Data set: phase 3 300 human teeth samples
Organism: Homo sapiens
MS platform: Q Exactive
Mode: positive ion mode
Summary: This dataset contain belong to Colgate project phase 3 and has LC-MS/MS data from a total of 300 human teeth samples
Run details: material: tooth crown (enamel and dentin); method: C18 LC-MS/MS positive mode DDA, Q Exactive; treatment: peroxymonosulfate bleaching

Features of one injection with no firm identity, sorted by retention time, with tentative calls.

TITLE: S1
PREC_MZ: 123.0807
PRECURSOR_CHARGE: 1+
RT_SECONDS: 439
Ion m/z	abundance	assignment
123.081	100
81.070	1	C6H9+
67.055	2	C5H7+
//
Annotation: Ion formula C8H11O+; adduct and structure open. A better scan would help confirm this.
Candidates for C8H10O [M+H]+, with the chance of each: 1,2,3,5-tetrahydropentalen-2-ol, OC1CC2=CCC=C2C1: 8%; 2-cyclopent-2-en-1-ylprop-2-enal, C=C(C=O)C1C=CCC1: 3%; octa-1,4,7-trien-3-one, C=CCC=CC(=O)C=C: 3%; something else: 86%

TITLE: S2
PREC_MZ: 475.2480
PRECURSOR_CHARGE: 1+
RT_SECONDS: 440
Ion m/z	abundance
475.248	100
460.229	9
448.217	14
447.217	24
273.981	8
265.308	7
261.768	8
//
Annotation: Ion formula probably C30H35O5+. This ion alone may not settle the call.

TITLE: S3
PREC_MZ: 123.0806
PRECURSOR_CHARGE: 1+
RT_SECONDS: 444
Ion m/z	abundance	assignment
123.081	100
103.888	1
79.054	1	C6H7+
67.055	2	C5H7+
55.963	1
//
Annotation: C8H11O+; most likely C8H10O as [M+H]+. No structure assigned.
Candidates for C8H10O [M+H]+, with the chance of each: 2-methylidenehepta-3,6-dienal, C=CCC=CC(=C)C=O: 5%; 2-cyclopent-2-en-1-ylprop-2-enal, C=C(C=O)C1C=CCC1: 5%; octa-2,4,7-trienal, C=CCC=CC=CC=O: 3%; something else: 87%

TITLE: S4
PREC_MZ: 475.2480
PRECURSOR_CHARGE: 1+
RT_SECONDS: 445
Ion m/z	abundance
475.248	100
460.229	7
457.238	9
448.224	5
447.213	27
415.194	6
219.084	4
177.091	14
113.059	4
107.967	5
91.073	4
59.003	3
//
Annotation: Ion formula probably C30H35O5+. This ion alone may not settle the call.

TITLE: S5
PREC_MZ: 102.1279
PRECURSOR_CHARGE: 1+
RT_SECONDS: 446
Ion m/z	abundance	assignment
102.128	100	precursor
74.097	12	C4H12N+
72.081	2	C4H10N+
60.064	1
60.045	1
59.061	12
58.066	4	C3H8N+
//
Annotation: Ion formula C6H16N+; adduct and structure open. Class: Organonitrogen compounds.

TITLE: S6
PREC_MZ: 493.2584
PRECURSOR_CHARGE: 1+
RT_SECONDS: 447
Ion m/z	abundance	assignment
302.116	5
301.144	5	C18H21O4+
301.108	7	C17H17O5+
299.165	29	C19H23O3+
287.164	7	C18H23O3+
273.112	11	C16H17O4+
243.102	12	C15H15O3+
178.095	6
177.091	100	C11H13O2+
97.065	5	C6H9O+
//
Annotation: Ion formula probably C30H37O6+.

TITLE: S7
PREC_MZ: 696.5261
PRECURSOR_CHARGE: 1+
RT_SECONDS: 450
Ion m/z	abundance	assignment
310.282	10
309.279	100	C20H37O2+
133.086	6	C6H13O3+
89.060	16	C4H9O2+
//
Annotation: [M+NH4]+ of C36H70O11; a weak lead is CCCCCCCCC=CCCCCCCCC(=O)OCCOCCOCCOCCOCCOCCOCCOCCOCCO or something close to it. Class: Fatty Acyls.
Candidates for C36H70O11 [M+NH4]+, with the chance of each: CCCCCCCCC=CCCCCCCCC(=O)OCCOCCOCCOCCOCCOCCOCCOCCOCCO: 65%; something else: 35%

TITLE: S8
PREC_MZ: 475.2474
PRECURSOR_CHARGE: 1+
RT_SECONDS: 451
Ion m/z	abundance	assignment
475.254	14	precursor
433.200	4	C27H29O5+
310.159	5
301.108	20	C17H17O5+
299.165	29	C19H23O3+
283.097	8	C17H15O4+
282.162	11	C19H22O2+•
271.133	21	C17H19O3+
178.095	7
177.091	100	C11H13O2+
123.081	5
97.065	4	C6H9O+
//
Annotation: Ion formula probably C30H35O5+. This ion alone may not settle the call.

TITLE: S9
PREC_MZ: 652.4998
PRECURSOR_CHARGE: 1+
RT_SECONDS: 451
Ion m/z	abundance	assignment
310.283	12
309.279	100	C20H37O2+
133.086	5
89.060	13
//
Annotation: [M+NH4]+ of C34H66O10; a weak lead is CCCCCCCCC=CCCCCCCCC(=O)OCCOCCOCCOCCOCCOCCOCCOCCO or something close to it. Class: Fatty Acyls.
Candidates for C34H66O10 [M+NH4]+, with the chance of each: CCCCCCCCC=CCCCCCCCC(=O)OCCOCCOCCOCCOCCOCCOCCOCCO: 59%; something else: 41%

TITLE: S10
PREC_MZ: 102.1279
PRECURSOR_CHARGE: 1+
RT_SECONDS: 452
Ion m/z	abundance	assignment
102.128	100	precursor
74.097	13	C4H12N+
72.081	2	C4H10N+
60.045	1
59.061	12
58.066	4	C3H8N+
//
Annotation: [M+H]+ of C6H15N; best candidate, uncertain: Triethylamine, CCN(CC)CC. Class: Organonitrogen compounds.
Candidates for C6H15N [M+H]+, with the chance of each: Triethylamine, CCN(CC)CC: 61%; hexylamine, CCCCCCN: 3%; something else: 36%

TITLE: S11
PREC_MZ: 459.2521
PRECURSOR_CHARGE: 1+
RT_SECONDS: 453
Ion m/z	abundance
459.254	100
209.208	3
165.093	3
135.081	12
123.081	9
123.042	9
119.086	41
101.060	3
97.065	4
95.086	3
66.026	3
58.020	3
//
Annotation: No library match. No formula scored well. Low-mass fragments fit 135.081 C9H11O+, 119.086 C9H11+, 101.060 C5H9O2+, 97.065 C6H9O+, 95.086 C7H11+.

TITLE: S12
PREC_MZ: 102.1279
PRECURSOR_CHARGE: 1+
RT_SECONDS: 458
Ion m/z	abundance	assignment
102.128	100	precursor
74.097	13	C4H12N+
72.081	2	C4H10N+
59.061	11
58.066	4	C3H8N+
//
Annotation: Likely Triethylamine, CCN(CC)CC (C6H15N, [M+H]+). Class: Organonitrogen compounds.
Candidates for C6H15N [M+H]+, with the chance of each: Triethylamine, CCN(CC)CC: 72%; something else: 28%

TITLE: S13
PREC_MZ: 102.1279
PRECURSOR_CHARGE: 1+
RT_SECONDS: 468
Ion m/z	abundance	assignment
102.128	100	precursor
74.097	15	C4H12N+
72.081	2	C4H10N+
60.064	1
60.045	1
59.061	18
58.066	5	C3H8N+
//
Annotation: Ion formula C6H16N+; adduct and structure open. Class: Organonitrogen compounds.

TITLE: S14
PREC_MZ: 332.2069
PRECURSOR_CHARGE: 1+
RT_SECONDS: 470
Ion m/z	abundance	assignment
251.275	4
184.889	10
169.086	19	C9H13O3+
150.063	7
149.060	100	C9H9O2+
139.112	6	C9H15O+
127.075	5	C7H11O2+
125.044	4	C3H9O5+
123.080	10
121.101	6	C9H13+
113.060	7	C6H9O2+
109.101	6	C8H13+
109.065	9	C7H9O+
107.967	32
107.086	5	C8H11+
105.034	7	C7H5O+
101.060	10	C5H9O2+
99.044	8	C5H7O2+
97.065	8	C6H9O+
95.086	6	C7H11+
83.049	4	C5H7O+
//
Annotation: C16H30NO6+; most likely C16H26O6 as [M+NH4]+. No structure assigned. A better scan would help confirm this.

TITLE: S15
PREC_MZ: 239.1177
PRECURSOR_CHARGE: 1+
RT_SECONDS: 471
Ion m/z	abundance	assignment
239.118	100	precursor
225.105	3
224.094	4	C14H12N2O+•
222.092	4	C15H12NO+
211.123	9	C14H15N2+
198.091	12	C13H12NO+
193.123	3
160.076	7	C10H10NO+
147.068	25	C9H9NO+•
146.060	35	C9H8NO+
133.086	4
123.081	15
121.102	3
118.065	3	C8H8N+
109.065	2	C7H9O+
105.034	2	C7H5O+
101.060	3
100.112	4
94.065	2	C6H8N+
90.977	2
89.060	12
80.050	2	C5H6N+
//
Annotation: Ion formula probably C15H15N2O+. A better scan would help confirm this.
